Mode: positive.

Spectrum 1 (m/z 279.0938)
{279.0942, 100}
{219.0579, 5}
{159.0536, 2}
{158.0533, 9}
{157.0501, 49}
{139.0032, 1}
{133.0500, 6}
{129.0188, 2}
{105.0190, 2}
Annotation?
Best ion formula, uncertain: C18H16OP+. Eluted at 3.9 min.

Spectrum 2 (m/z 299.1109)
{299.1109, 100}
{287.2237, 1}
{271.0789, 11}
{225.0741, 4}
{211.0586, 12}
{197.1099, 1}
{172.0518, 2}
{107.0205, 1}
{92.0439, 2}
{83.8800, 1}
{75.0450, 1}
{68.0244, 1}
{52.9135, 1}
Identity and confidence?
[M+Na]+ of C12H20O7, probably Triethyl citrate, CCOC(=O)CC(O)(CC(=O)OCC)C(=O)OCC. Eluted at 4.1 min.

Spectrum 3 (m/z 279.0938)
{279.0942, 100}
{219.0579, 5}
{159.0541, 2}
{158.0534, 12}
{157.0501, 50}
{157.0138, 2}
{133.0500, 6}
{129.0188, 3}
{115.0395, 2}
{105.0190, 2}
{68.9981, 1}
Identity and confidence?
Best ion formula, uncertain: C18H16OP+. Eluted at 4.6 min.

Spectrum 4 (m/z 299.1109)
{299.1111, 100} [C12H20NaO7+ (precursor)]
{296.7240, 1}
{293.9219, 2}
{291.2635, 1}
{271.0797, 7} [C10H16NaO7+]
{238.8156, 1}
{225.0751, 6} [C9H14NaO5+]
{211.0589, 12} [C8H12NaO5+]
{162.9183, 1}
{154.1479, 1}
{92.0433, 2}
{64.9615, 1}
{60.9958, 1}
Annotation?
[M+Na]+ of C12H20O7; a weak lead is Triethyl citrate, CCOC(=O)CC(O)(CC(=O)OCC)C(=O)OCC or something close to it. This scan alone may not settle the call. Eluted at 5.1 min.
Ranked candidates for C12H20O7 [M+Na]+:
- Triethyl citrate, CCOC(=O)CC(O)(CC(=O)OCC)C(=O)OCC: 0.38
- none of these: 0.62

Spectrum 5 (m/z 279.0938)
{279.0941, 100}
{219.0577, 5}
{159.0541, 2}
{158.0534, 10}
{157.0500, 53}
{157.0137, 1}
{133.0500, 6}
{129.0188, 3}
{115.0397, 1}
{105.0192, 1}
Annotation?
Best ion formula, uncertain: C18H16OP+. Eluted at 5.5 min.

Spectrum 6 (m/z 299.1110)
{299.1111, 100} [C12H20NaO7+ (precursor)]
{272.0828, 1}
{271.0794, 8} [C10H16NaO7+]
{225.0742, 5} [C9H14NaO5+]
{221.7660, 1}
{211.0586, 11} [C8H12NaO5+]
{205.9697, 2}
{179.0322, 1} [C7H8NaO4+]
{152.1924, 1}
{92.0420, 1}
{88.0793, 1}
{86.9484, 1}
{75.8761, 1}
{68.0590, 1}
Identity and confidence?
Tentatively Triethyl citrate, CCOC(=O)CC(O)(CC(=O)OCC)C(=O)OCC (C12H20O7, [M+Na]+). This scan alone may not settle the call. Eluted at 6.0 min.
Ranked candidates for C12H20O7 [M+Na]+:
- Triethyl citrate, CCOC(=O)CC(O)(CC(=O)OCC)C(=O)OCC: 0.52
- none of these: 0.48

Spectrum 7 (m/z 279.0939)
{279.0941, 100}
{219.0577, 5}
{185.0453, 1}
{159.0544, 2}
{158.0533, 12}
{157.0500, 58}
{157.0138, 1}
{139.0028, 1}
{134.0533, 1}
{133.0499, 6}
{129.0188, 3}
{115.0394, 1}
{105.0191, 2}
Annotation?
Best ion formula, uncertain: C18H16OP+. Eluted at 6.0 min.

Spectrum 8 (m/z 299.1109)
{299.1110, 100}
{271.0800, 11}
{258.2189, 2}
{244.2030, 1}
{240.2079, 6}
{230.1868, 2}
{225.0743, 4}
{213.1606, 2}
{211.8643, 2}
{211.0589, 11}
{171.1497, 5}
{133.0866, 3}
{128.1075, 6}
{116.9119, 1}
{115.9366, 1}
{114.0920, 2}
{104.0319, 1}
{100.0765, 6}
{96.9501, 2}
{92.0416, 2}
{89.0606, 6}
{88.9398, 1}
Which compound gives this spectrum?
[M+Na]+ of C12H20O7; a weak lead is Triethyl citrate, CCOC(=O)CC(O)(CC(=O)OCC)C(=O)OCC or something close to it. Eluted at 6.4 min.

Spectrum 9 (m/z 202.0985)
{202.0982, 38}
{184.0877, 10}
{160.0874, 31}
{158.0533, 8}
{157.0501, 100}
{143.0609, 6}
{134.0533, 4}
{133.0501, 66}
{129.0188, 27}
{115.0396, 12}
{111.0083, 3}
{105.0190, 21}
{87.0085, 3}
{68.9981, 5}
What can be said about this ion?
Precursor loses H2O to 184.0877, C2H2O to 160.0874. Low-mass fragments fit 160.0874 C9H10N3+, 143.0609 C9H7N2+. Eluted at 6.4 min.

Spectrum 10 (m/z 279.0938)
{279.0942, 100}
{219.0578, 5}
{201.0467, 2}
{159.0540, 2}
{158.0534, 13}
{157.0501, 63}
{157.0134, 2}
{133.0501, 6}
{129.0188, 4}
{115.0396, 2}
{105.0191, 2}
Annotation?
Best ion formula, uncertain: C18H16OP+. Eluted at 6.8 min.

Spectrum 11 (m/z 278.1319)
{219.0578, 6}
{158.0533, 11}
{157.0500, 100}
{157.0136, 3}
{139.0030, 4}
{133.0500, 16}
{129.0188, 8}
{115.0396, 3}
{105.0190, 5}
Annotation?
Tentatively Triethyl citrate, CCOC(=O)CC(O)(CC(=O)OCC)C(=O)OCC (C12H20O7, [M+H]+). What was isolated is the M+1 isotope of that ion. Eluted at 7.1 min.

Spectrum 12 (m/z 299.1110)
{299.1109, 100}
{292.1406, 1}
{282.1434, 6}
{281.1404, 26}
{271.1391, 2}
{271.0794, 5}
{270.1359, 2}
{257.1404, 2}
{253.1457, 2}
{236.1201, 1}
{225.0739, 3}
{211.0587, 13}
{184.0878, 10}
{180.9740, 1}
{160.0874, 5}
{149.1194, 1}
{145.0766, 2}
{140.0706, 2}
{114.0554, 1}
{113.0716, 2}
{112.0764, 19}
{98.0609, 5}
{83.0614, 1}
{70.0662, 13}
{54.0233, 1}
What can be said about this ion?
Precursor loses C2H4 to 271.0794. Low-mass fragments fit 160.0874 C9H10N3+, 145.0766 C9H9N2+, 114.0554 C5H8NO2+, 113.0716 C5H9N2O+, 112.0764 C6H10NO+, 98.0609 C5H8NO+. Eluted at 7.1 min.

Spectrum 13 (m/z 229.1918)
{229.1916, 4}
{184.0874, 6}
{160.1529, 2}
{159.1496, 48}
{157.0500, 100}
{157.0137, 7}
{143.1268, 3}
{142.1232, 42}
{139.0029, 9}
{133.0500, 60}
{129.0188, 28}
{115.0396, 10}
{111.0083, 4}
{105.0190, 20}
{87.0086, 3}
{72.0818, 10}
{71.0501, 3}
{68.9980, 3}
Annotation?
Likely formula C12H24N2O2 ([M+H]+, ion C12H25N2O2+). Much of the strong signal is not assigned to this ion. Eluted at 7.1 min.

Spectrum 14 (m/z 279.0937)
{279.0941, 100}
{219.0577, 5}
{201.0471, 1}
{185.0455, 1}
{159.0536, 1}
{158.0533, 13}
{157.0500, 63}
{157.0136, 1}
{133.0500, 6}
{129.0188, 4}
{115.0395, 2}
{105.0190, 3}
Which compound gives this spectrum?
Best ion formula, uncertain: C18H16OP+. Eluted at 7.1 min.

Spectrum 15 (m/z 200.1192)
{200.1191, 100} [C12H14N3+ (precursor)]
{183.0923, 4} [C12H11N2+]
{145.0718, 3}
{144.0687, 36} [C9H8N2+•]
{143.1629, 2}
{143.0609, 1}
{142.1595, 22}
{100.1129, 5}
Which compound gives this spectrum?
Tentatively N-(propan-2-ylideneamino)quinolin-2-amine, CC(C)=NNc1ccc2ccccc2n1 (C12H13N3, [M+H]+). Eluted at 7.3 min.
Ranked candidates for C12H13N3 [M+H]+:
- N-(propan-2-ylideneamino)quinolin-2-amine, CC(C)=NNc1ccc2ccccc2n1: 0.55
- N-(propan-2-ylideneamino)quinolin-8-amine, CC(C)=NNc1cccc2cccnc12: 0.10
- N-(propan-2-ylideneamino)isoquinolin-1-amine, CC(C)=NNc1nccc2ccccc12: 0.03
- none of these: 0.32

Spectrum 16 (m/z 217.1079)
{217.1079, 48} [C10H17O5+ (precursor)]
{199.0974, 8} [C10H15O4+]
{174.0845, 8}
{173.0814, 86} [C8H13O4+]
{156.0741, 6}
{155.0707, 100} [C8H11O3+]
{142.1594, 2}
{129.0552, 15} [C6H9O3+]
{111.0447, 50} [C6H7O2+]
{101.0605, 13} [C5H9O2+]
{89.0606, 13} [C4H9O2+]
{89.0242, 4}
{85.0657, 2}
{83.0501, 9} [C5H7O+]
{55.0553, 2}
Annotation?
Tentatively Lactone G (AA-DEG), O=C1CCCCC(=O)OCCOCCO1 (C10H16O5, [M+H]+). Eluted at 7.5 min.
Ranked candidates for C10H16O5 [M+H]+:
- Lactone G (AA-DEG), O=C1CCCCC(=O)OCCOCCO1: 0.63
- none of these: 0.37

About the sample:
Organism or sample type: Homo sapiens
Instrument: Q Exactive
Sample: material: cultured cells; treatment: Butyrate; time: 4 h
Study: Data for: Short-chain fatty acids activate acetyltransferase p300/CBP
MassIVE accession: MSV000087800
